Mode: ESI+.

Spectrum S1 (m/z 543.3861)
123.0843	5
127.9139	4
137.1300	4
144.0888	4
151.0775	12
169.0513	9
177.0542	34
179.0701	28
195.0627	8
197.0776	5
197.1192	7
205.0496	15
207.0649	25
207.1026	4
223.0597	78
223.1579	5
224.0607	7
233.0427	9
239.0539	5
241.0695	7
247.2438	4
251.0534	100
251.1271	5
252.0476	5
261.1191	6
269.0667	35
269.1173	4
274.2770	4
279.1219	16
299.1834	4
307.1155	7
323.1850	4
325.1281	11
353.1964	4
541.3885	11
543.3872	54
Tentative composition C28H56NaO8+. Another ion of the same compound would help confirm this. Retention time: 528 s.

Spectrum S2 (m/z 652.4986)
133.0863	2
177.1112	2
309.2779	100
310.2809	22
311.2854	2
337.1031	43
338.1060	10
[M+NH4]+ of C34H66O10; a weak lead is CCCCCCCCC=CCCCCCCCC(=O)OCCOCCOCCOCCOCCOCCOCCOCCO or something close to it. Likely class: Fatty Acyls. Retention time: 529 s.
Possible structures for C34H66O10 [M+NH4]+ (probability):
  CCCCCCCCC=CCCCCCCCC(=O)OCCOCCOCCOCCOCCOCCOCCOCCO: 59%
  other: 41%

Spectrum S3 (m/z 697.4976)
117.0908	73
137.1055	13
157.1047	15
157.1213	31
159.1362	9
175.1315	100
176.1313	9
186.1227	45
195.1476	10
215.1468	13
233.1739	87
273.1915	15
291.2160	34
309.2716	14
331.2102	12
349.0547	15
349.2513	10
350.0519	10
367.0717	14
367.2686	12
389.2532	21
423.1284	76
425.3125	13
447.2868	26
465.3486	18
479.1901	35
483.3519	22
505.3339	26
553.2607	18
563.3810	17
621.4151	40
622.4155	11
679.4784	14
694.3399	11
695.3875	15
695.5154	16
Fragments with one fitting formula: 117.0908 C6H13O2+. Retention time: 536 s.

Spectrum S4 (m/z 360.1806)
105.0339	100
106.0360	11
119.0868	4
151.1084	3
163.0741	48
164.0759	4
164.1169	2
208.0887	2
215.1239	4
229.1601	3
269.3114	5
Tentative composition C20H26NO5+. Retention time: 529 s.
Possible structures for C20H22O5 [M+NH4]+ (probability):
  Di(propylene glycol) dibenzoate, CC(COCC(C)OC(=O)c1ccccc1)OC(=O)c1ccccc1: 29%
  2-(2-benzoyloxypropoxy)propyl benzoate, CC(COC(=O)c1ccccc1)OCC(C)OC(=O)c1ccccc1: 19%
  2-(1-benzoyloxypropan-2-yloxy)propyl benzoate, CC(COC(=O)c1ccccc1)OC(C)COC(=O)c1ccccc1: 6%
  3-(3-benzoyloxypropoxy)propyl benzoate, O=C(OCCCOCCCOC(=O)c1ccccc1)c1ccccc1: 4%
  other: 42%

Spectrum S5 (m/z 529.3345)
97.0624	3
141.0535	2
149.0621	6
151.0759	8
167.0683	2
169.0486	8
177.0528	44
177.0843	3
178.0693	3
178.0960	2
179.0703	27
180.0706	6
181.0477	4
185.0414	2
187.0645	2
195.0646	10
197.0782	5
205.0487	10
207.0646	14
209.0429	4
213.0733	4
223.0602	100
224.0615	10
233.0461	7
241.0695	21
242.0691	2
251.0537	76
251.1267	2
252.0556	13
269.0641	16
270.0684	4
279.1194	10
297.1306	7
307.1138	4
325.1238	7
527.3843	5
Tentative composition C28H49O9+. Another ion of the same compound would help confirm this. Retention time: 524 s.

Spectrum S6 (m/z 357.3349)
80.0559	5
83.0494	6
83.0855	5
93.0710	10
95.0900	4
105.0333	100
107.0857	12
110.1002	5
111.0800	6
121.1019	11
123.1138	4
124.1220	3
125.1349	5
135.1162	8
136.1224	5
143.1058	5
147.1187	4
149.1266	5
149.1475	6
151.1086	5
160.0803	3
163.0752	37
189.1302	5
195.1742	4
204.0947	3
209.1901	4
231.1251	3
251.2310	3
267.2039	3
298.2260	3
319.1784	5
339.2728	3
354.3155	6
Fragment formulas: 135.1162 C10H15+, 111.0800 C7H11O+, 107.0857 C8H11+, 83.0494 C5H7O+. Tentative composition C22H45O3+. Retention time: 535 s.

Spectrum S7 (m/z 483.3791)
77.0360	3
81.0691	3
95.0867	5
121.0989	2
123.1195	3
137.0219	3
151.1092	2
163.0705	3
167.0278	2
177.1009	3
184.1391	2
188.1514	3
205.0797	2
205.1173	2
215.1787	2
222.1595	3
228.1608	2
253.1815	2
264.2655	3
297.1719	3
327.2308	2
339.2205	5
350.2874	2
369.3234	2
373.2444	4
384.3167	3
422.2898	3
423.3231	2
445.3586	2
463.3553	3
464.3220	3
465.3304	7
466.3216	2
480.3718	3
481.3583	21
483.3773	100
Tentative composition C30H52NaO3+. A better scan would help confirm this. Retention time: 535 s.

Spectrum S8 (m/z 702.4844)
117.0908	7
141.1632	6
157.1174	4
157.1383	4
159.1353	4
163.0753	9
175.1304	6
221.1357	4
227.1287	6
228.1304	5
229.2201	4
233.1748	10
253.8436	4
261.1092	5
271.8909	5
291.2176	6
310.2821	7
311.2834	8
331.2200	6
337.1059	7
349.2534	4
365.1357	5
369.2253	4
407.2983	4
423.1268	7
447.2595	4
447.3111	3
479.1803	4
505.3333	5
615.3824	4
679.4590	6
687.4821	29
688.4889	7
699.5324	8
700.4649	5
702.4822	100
Fragments with one fitting formula: 141.1632 C10H21+, 117.0908 C6H13O2+. Retention time: 527 s.

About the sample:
Organism or sample type: Homo sapiens
Mass spectrometer: maXis
Study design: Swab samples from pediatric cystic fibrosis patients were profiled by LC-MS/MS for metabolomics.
Clinical group: pediatric cystic fibrosis
Method: maXis LC-MS/MS
Dataset: Pediatric CF samples
Keywords: Cystic fibrosis, pediatric
